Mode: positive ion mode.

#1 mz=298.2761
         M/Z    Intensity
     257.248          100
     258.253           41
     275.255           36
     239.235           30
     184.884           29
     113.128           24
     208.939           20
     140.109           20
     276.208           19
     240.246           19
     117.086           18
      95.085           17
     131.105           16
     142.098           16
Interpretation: Composition C18H36NO2+; not identified further. Much of the strong signal is not assigned to this ion. Eluted at 7.8 min.

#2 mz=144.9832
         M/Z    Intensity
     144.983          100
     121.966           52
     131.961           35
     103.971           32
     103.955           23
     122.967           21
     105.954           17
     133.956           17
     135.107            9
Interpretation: Likely inorganic or metal-containing ion. Confidence 0.80. Eluted at 7.6 min.

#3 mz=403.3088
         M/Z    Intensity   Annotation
     171.138          100  C10H19O2+
     360.319           14
     394.864           13
     141.175            8
     172.141            8
     342.208            8
     213.157            7
     337.201            7
     131.995            7
     351.143            7
     192.782            7
     323.844            6
     358.317            6
     239.238            6 C16H31O+ (loss of C6H12O5)
Interpretation: Ion formula probably C22H43O6+. Confidence 0.78. Eluted at 7.6 min.
Ranked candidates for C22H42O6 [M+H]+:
17% Triethylene glycol bis(2-ethylhexanoate), CCCCC(CC)C(=O)OCCOCCOCCOC(=O)C(CC)CCCC
83% other

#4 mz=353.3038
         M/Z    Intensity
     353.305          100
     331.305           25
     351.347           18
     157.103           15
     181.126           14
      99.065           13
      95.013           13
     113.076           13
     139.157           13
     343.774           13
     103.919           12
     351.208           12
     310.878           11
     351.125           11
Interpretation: No confident match or formula. Eluted at 8.2 min.

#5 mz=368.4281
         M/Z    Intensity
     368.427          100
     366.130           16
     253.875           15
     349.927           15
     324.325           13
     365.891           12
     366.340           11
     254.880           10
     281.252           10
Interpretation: Ion formula probably C25H54N+. Eluted at 8.6 min.

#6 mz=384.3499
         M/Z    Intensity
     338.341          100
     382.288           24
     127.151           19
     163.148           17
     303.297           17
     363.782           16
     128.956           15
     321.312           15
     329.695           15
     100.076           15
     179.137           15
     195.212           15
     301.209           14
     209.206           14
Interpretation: Composition C23H46NO3+; not identified further. Much of the strong signal is not assigned to this ion. Eluted at 7.8 min.

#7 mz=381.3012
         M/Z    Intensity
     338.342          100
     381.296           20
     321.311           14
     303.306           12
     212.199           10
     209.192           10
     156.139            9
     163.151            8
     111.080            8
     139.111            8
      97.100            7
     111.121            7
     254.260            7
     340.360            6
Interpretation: Composition C21H42NaO4+; not identified further. This ion alone may not settle the call. Much of the strong signal is not assigned to this ion. Eluted at 8.0 min.

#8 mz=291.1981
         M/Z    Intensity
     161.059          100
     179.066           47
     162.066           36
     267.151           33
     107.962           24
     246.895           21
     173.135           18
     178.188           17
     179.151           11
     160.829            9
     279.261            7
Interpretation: Tentatively Octinoxate, CCCCC(CC)COC(=O)C=Cc1ccc(OC)cc1 (C18H26O3, [M+H]+). Much of the strong signal is not assigned to this ion. Eluted at 7.5 min.

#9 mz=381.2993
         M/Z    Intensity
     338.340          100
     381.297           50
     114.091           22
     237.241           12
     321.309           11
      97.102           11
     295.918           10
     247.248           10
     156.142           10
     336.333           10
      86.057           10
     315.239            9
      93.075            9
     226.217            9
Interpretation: Not annotated. Eluted at 8.0 min.

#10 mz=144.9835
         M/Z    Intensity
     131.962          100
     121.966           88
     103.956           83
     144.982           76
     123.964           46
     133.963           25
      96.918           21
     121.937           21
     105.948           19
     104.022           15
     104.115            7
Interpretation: Likely inorganic or metal-containing ion. Confidence 0.80. Eluted at 8.2 min.

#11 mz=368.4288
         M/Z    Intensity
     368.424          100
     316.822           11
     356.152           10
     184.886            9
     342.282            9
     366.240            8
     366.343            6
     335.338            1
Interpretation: Ion formula probably C25H54N+. Eluted at 8.6 min.

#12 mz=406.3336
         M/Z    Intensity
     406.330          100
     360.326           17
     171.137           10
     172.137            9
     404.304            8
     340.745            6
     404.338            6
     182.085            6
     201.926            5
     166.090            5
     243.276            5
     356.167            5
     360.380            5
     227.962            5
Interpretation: Composition C23H45NNaO3+; not identified further. This ion alone may not settle the call. Eluted at 7.6 min.

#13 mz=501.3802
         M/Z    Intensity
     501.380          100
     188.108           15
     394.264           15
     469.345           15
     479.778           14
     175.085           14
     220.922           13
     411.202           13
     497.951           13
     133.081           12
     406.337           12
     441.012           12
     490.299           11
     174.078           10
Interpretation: Ion formula probably C26H54NaO7+. This ion alone may not settle the call. Eluted at 7.5 min.

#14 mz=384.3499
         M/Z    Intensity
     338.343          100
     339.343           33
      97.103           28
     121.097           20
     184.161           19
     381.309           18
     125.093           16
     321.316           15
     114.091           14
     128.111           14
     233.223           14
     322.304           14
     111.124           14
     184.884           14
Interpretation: Composition C23H46NO3+; not identified further. Much of the strong signal is not assigned to this ion. Eluted at 8.4 min.

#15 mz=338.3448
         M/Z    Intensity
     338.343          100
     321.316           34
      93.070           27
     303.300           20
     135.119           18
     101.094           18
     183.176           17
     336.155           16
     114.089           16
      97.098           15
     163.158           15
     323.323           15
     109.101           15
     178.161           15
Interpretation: Composition C22H44NO+; not identified further. Much of the strong signal is not assigned to this ion. Eluted at 7.9 min.

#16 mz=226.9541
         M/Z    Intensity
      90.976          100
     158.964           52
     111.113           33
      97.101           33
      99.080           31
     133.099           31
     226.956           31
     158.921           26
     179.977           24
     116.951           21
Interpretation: Likely inorganic or metal-containing ion. This scan alone may not settle the call. Confidence 0.76. Eluted at 8.6 min.

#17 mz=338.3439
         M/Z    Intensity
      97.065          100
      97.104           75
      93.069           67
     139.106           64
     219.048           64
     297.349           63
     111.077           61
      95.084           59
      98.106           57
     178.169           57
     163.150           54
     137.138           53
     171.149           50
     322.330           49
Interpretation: Not annotated. Eluted at 8.5 min.

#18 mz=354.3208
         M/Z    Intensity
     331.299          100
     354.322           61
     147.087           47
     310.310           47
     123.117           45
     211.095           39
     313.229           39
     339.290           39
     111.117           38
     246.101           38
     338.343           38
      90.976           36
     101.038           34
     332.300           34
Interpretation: Unassigned. Eluted at 7.8 min.

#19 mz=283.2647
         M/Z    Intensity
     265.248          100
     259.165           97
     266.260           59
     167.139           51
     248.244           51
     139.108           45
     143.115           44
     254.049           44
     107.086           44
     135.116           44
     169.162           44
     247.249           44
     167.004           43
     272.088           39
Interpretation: Ion formula probably C18H35O2+. Much of the strong signal is not assigned to this ion. Eluted at 7.9 min.

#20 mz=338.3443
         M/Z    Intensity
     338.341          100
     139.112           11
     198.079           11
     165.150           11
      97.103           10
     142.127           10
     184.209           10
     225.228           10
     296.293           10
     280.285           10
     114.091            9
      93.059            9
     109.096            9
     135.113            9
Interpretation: Ion formula probably C22H44NO+. Eluted at 7.9 min.

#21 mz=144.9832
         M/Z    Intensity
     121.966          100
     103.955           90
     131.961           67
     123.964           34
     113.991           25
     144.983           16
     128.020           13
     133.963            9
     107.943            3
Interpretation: Likely inorganic or metal-containing ion. Confidence 0.80. Eluted at 8.2 min.

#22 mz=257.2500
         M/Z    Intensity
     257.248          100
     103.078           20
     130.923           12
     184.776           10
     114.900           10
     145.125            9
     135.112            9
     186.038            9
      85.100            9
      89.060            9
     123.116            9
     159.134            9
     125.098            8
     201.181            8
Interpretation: C16H33O2+; most likely C16H32O2 as [M+H]+. No structure assigned. Eluted at 7.8 min.

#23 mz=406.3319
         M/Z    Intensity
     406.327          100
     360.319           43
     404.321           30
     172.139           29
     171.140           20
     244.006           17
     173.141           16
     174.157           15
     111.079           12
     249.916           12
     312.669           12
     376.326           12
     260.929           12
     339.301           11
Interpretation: Composition C23H45NNaO3+; not identified further. This ion alone may not settle the call. Much of the strong signal is not assigned to this ion. Eluted at 7.6 min.

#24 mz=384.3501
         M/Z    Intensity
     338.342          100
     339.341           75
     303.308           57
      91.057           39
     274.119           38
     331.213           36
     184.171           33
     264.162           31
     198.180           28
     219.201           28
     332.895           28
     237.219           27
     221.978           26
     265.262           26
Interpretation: Composition C23H46NO3+; not identified further. Much of the strong signal is not assigned to this ion. Eluted at 7.8 min.

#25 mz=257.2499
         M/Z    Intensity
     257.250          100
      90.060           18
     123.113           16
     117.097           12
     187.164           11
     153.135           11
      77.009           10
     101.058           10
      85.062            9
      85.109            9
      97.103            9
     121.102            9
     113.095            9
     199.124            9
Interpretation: Unknown. Eluted at 7.7 min.

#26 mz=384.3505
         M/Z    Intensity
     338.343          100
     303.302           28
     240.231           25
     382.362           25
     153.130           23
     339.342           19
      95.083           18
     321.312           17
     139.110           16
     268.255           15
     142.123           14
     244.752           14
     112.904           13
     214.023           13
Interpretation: Composition C23H46NO3+; not identified further. Much of the strong signal is not assigned to this ion. Eluted at 8.4 min.

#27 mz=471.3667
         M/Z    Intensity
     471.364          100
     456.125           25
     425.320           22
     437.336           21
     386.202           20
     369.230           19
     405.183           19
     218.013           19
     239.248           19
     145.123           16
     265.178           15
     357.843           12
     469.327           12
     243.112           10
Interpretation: Mass differences fit C2H6O to 425.320. Eluted at 7.8 min.

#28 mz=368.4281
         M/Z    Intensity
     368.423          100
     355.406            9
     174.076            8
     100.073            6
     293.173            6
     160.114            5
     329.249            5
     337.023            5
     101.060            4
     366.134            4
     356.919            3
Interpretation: Ion formula probably C25H54N+. Eluted at 8.3 min.

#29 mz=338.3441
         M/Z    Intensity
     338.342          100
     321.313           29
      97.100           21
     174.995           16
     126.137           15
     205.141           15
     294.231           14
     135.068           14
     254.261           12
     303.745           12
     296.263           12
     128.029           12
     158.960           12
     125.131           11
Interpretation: Composition C22H44NO+; not identified further. Eluted at 7.8 min.

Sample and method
Species: Homo sapiens
Mass spectrometer: maXis
Clinical group: healthy
Extract: ethanol-water (1:1)
Material: hand skin swab
Method: C18 reverse phase, ESI positive, maXis
Project: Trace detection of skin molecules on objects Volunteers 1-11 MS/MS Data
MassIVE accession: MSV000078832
